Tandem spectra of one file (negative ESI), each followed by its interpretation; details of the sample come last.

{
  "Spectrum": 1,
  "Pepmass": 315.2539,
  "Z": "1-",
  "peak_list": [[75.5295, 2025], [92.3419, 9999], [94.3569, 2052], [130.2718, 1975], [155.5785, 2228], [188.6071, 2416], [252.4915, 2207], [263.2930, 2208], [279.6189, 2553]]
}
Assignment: Ion formula probably C18H35O4-. This scan alone may not settle the call. Much of the strong signal is not assigned to this ion. It comes off at 6.2 min. Collision energy 60.

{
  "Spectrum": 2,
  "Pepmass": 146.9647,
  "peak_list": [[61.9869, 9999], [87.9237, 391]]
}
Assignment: Likely inorganic or metal-containing ion. This scan alone may not settle the call. Estimated probability 0.78. It comes off at 6.4 min. Collision energy 60.

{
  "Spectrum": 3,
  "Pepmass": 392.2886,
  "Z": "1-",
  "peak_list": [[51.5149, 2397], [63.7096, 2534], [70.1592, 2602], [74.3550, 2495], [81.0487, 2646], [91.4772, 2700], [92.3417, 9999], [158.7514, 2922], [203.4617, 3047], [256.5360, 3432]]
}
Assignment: Composition C24H39O4-; not identified further. The selected precursor is its M+1 isotope peak. It comes off at 6.1 min. Collision energy 60.

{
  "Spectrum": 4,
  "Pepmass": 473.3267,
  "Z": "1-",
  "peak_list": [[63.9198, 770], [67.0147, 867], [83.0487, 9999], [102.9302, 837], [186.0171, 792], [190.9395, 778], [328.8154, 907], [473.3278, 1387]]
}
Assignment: Ion formula probably C29H45O5-. Much of the strong signal is not assigned to this ion. It comes off at 6.4 min. Collision energy 60.

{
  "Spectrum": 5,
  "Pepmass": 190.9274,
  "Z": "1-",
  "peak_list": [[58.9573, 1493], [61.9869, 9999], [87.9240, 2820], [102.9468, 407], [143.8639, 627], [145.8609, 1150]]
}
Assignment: Likely inorganic or metal-containing ion. Estimated probability 0.80. It comes off at 6.4 min. Collision energy 60.

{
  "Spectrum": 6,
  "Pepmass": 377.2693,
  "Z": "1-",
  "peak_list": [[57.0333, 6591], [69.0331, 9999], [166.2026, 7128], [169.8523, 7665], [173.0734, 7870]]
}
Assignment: Ion formula probably C23H37O4-. Much of the strong signal is not assigned to this ion. It comes off at 6.4 min. Collision energy 60.

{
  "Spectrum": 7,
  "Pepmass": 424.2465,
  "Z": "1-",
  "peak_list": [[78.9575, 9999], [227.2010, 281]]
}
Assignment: Ion formula probably C19H39NO7P-. Much of the strong signal is not assigned to this ion. It comes off at 6.3 min. Collision energy 60.

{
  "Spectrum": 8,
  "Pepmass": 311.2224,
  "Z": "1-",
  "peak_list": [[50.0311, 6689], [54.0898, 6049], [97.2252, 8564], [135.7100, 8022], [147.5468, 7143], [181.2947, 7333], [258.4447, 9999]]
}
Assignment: Ion formula probably C18H31O4-. This scan alone may not settle the call. Much of the strong signal is not assigned to this ion. It comes off at 6.0 min. Collision energy 60.

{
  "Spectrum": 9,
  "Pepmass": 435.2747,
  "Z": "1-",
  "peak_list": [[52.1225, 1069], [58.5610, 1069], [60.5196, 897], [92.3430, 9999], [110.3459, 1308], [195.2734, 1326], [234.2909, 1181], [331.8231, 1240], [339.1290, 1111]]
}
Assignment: Ion formula probably C25H39O6-. Much of the strong signal is not assigned to this ion. It comes off at 6.2 min. Collision energy 60.

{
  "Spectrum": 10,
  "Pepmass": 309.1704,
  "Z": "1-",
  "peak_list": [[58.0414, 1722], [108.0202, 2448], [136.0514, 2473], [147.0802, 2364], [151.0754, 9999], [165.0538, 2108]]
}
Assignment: Ion formula probably C17H25O5-. It comes off at 6.2 min. Collision energy 60.

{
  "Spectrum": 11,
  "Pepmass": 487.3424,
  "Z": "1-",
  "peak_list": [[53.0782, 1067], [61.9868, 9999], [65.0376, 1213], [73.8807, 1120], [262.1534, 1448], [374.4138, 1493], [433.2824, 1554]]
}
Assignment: Ion formula probably C30H47O5-. Another ion of the same compound would help confirm this. Much of the strong signal is not assigned to this ion. It comes off at 6.3 min. Collision energy 60.

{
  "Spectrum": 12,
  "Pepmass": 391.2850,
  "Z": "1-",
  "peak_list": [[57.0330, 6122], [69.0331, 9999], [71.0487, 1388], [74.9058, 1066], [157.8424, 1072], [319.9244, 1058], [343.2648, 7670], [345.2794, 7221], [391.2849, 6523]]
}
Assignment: Composition C24H39O4-; not identified further. It comes off at 6.2 min. Collision energy 60.

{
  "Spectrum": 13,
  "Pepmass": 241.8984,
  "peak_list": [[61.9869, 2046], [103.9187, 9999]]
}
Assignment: Likely inorganic or metal-containing ion. This scan alone may not settle the call. Estimated probability 0.78. It comes off at 6.1 min. Collision energy 60.

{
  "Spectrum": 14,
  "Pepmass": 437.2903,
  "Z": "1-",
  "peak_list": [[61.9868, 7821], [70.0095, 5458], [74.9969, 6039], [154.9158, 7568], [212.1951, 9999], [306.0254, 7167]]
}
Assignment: Ion formula probably C25H41O6-. This scan alone may not settle the call. Much of the strong signal is not assigned to this ion. It comes off at 6.4 min. Collision energy 60.

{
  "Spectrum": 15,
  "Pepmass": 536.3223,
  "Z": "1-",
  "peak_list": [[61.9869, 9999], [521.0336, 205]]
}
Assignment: Ion formula probably C29H46NO8-. This scan alone may not settle the call. It comes off at 6.3 min. Collision energy 60.

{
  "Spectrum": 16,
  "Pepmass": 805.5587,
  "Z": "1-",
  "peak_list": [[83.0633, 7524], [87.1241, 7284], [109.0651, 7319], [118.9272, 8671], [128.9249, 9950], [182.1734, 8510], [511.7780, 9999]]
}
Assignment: Composition C48H78NaO8-; not identified further. Another ion of the same compound would help confirm this. Much of the strong signal is not assigned to this ion. It comes off at 6.3 min. Collision energy 60.

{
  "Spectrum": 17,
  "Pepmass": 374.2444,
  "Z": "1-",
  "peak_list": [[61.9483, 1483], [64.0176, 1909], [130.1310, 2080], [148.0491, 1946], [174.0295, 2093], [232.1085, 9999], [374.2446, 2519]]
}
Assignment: Ion formula probably C21H32N3O3-. Another ion of the same compound would help confirm this. It comes off at 6.4 min. Collision energy 60.

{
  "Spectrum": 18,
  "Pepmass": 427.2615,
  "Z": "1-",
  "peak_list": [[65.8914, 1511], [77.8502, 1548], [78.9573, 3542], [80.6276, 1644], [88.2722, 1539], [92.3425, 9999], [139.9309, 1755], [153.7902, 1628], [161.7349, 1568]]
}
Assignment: Composition C24H40ClO4-; not identified further. Another ion of the same compound would help confirm this. Much of the strong signal is not assigned to this ion. It comes off at 6.3 min. Collision energy 60.

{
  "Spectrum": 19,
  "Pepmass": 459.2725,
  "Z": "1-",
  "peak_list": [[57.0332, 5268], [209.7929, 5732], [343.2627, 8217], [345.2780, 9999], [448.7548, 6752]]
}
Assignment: Ion formula probably C25H40NaO6-. Another ion of the same compound would help confirm this. Estimated probability 0.86. It comes off at 6.2 min. Collision energy 60.
Peaks: m/z 345.2780 C21H38NaO2- | m/z 343.2627 C21H36NaO2-

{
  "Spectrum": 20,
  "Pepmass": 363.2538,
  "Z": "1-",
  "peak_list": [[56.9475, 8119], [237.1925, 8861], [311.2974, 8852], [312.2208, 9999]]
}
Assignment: Ion formula probably C22H35O4-. Much of the strong signal is not assigned to this ion. It comes off at 6.2 min. Collision energy 60.

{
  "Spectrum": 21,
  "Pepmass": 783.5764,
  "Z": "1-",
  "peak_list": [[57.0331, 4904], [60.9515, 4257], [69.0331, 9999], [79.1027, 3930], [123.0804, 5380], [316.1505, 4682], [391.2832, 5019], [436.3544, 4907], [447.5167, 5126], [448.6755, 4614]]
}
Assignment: Composition C48H79O8-; not identified further. Another ion of the same compound would help confirm this. Much of the strong signal is not assigned to this ion. It comes off at 6.2 min. Collision energy 60.

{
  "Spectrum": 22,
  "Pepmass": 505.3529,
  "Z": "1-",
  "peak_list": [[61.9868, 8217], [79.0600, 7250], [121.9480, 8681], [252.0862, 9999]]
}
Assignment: Ion formula probably C30H49O6-. Much of the strong signal is not assigned to this ion. It comes off at 6.3 min. Collision energy 60.

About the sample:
Organism: Rattus norvegicus
Mass spectrometer: Thermo Q Exactive Orbitrap
Sample: material: feces; health: CCl4-induced liver fibrosis; dose: 100 mg/kg body weight; time: 2 weeks; sample source: Sily
Title: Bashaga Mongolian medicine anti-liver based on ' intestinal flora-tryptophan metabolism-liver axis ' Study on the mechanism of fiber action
